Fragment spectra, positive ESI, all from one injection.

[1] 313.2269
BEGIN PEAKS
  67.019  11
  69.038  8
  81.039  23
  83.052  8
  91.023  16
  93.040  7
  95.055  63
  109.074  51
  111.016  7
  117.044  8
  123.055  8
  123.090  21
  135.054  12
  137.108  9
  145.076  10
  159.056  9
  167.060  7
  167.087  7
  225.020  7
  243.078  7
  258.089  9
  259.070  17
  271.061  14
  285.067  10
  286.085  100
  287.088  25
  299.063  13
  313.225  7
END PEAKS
By mass alone: 145.076 C9H9N2+, 123.055 C6H7N2O+, 117.044 C7H5N2+. Retention 0.9 min.

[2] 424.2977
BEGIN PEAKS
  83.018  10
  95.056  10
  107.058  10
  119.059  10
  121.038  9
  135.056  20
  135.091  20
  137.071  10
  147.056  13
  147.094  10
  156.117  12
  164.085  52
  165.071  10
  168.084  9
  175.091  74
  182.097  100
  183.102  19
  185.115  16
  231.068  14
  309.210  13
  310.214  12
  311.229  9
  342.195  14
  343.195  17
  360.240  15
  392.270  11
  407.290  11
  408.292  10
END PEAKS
Precursor loses CH4O to 392.270. By mass alone: 137.071 C7H9N2O+, 135.091 C8H11N2+. Retention 1.0 min.

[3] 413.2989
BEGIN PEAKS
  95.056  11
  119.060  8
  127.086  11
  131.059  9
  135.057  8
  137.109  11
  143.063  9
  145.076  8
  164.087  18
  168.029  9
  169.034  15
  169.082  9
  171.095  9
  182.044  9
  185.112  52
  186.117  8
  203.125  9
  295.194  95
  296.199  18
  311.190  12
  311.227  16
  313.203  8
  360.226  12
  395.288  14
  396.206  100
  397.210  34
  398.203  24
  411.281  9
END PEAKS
Precursor loses H2O to 395.288. By mass alone: 145.076 C9H9N2+. Retention 3.0 min.

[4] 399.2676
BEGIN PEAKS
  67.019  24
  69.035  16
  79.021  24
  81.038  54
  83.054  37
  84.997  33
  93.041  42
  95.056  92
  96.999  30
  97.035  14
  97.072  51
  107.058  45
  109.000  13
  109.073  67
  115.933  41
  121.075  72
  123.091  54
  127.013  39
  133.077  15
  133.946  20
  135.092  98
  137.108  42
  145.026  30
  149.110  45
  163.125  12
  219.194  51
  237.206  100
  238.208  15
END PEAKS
By mass alone: 137.108 C8H13N2+, 135.092 C8H11N2+, 123.091 C7H11N2+. Retention 1.8 min.

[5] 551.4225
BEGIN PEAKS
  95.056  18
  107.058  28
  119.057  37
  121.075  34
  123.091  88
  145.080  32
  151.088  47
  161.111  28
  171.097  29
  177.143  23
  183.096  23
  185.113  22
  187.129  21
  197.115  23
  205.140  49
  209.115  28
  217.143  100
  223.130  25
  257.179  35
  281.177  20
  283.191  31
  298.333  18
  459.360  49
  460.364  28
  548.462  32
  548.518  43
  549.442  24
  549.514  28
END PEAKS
Unassigned. Retention 9.0 min.

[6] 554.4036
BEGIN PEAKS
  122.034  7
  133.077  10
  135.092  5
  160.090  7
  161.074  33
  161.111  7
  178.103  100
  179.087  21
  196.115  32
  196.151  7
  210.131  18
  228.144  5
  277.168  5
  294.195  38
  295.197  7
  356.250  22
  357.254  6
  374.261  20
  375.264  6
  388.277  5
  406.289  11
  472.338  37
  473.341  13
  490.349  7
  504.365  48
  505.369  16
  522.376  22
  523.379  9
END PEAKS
Precursor loses CH4O to 522.376. By mass alone: 135.092 C8H11N2+, 133.077 C8H9N2+. Retention 3.8 min.

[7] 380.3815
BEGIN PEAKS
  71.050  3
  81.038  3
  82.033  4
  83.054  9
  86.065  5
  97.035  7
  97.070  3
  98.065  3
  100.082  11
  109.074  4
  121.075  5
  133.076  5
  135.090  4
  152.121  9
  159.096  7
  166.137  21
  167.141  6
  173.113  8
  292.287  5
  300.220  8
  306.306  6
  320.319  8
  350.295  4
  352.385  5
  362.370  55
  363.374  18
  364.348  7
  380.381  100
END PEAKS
Precursor loses H2O to 362.370. By mass alone: 133.076 C8H9N2+, 71.050 C4H7O+. Retention 4.7 min.

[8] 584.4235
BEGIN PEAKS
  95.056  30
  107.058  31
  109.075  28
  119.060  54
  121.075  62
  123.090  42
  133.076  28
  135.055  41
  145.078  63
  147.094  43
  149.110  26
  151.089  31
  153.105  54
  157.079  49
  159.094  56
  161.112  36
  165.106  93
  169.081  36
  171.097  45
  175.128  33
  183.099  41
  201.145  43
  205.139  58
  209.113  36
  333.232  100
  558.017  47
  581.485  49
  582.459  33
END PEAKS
By mass alone: 133.076 C8H9N2+, 119.060 C7H7N2+. Retention 7.4 min.

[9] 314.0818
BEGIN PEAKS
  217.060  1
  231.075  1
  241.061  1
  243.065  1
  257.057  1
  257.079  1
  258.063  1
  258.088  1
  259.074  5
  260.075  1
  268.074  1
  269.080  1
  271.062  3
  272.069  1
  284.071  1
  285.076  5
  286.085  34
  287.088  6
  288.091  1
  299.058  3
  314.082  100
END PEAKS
Precursor loses CO to 286.085. Formula candidates: C12H16N3O5S+ (score 0.18, explains 51%). Retention 0.5 min.

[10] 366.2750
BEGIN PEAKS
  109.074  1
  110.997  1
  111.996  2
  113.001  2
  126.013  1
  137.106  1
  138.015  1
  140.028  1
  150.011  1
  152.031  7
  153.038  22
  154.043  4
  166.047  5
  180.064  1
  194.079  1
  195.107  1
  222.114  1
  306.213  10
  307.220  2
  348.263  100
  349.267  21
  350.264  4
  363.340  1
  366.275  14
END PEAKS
Precursor loses H2O to 348.263. Formula candidates: C20H36N3O3+ (score 0.56, explains 22%). Top candidate: [M+H]+ of C20H35N3O3. Retention 5.6 min.

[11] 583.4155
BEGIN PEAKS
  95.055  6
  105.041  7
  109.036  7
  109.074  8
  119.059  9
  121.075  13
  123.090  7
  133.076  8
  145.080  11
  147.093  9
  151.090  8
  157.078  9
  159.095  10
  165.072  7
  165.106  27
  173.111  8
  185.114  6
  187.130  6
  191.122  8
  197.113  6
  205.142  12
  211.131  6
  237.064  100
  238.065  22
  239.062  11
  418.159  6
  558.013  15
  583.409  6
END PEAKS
By mass alone: 133.076 C8H9N2+. Retention 6.9 min.

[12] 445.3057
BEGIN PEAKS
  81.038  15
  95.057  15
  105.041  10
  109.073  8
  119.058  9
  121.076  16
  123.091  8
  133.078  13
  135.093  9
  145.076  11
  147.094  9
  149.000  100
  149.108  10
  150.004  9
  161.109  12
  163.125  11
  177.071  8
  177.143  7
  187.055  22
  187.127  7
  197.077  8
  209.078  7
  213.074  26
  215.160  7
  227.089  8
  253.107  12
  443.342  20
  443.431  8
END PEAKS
By mass alone: 145.076 C9H9N2+, 123.091 C7H11N2+, 121.076 C7H9N2+. Retention 6.9 min.

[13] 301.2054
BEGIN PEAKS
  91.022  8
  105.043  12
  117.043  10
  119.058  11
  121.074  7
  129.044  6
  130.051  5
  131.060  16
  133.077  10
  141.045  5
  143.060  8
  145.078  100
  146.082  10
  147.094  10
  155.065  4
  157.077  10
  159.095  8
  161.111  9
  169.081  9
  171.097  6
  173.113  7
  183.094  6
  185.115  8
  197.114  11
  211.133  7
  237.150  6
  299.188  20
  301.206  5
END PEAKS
Unknown. Retention 2.1 min.

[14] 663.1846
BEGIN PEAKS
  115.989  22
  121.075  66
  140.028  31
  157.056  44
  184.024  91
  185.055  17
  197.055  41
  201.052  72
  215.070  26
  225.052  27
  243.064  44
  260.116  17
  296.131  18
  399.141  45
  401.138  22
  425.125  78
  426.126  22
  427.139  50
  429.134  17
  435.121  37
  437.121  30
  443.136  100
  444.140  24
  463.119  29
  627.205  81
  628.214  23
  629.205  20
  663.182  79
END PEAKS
Precursor loses HCl to 627.205. Retention 3.0 min.

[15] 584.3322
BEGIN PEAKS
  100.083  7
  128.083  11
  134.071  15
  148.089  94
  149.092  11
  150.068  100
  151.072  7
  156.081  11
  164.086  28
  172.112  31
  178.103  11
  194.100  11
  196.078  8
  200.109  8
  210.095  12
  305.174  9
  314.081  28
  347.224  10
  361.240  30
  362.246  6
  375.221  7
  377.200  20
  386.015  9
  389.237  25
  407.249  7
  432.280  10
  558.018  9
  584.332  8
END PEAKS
By mass alone: 172.112 C12H14N+, 156.081 C11H10N+, 134.071 C7H8N3+. Retention 0.4 min.

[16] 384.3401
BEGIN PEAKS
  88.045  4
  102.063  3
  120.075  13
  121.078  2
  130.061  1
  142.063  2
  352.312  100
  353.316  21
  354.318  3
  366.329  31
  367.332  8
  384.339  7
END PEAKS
Precursor loses H2O to 366.329, CH4O to 352.312. Retention 5.0 min.

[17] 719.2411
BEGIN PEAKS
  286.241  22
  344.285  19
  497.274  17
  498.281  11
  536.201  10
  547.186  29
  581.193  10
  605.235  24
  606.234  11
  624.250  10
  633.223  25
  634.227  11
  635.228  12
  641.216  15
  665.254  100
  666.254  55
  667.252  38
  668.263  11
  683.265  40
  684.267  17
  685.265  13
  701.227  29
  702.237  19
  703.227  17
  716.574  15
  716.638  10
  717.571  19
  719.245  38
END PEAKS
Precursor loses H2O to 701.227, HCl to 683.265. Retention 7.2 min.

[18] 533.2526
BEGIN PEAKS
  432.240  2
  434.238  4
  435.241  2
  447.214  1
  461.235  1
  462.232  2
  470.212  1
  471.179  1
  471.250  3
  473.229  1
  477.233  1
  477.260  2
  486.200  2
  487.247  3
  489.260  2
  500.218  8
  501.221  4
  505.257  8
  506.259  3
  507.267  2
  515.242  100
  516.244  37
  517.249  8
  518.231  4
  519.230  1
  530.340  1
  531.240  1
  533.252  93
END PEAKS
Precursor loses H2O to 515.242. Tentative composition C33H33N4O3+. Retention 5.0 min.

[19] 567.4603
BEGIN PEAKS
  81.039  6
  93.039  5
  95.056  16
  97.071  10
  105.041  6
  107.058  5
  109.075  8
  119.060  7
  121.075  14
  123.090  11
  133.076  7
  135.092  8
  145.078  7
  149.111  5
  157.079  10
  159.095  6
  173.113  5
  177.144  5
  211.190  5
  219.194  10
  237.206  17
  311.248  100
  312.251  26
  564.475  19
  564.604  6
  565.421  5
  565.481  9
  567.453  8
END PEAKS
By mass alone: 135.092 C8H11N2+, 133.076 C8H9N2+, 119.060 C7H7N2+. Retention 6.3 min.

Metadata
Species: Moorena bouillonii
Mass spectrometer: impact HD
Run details: material: cyanobacterial biomass; setting: Guam; shrimp association: shrimp; latitude and longitude as deposited: 13.44 N, 144.64 E; extract: dichloromethane-methanol (2:1)
Data set: Moorena bouillonii extracts
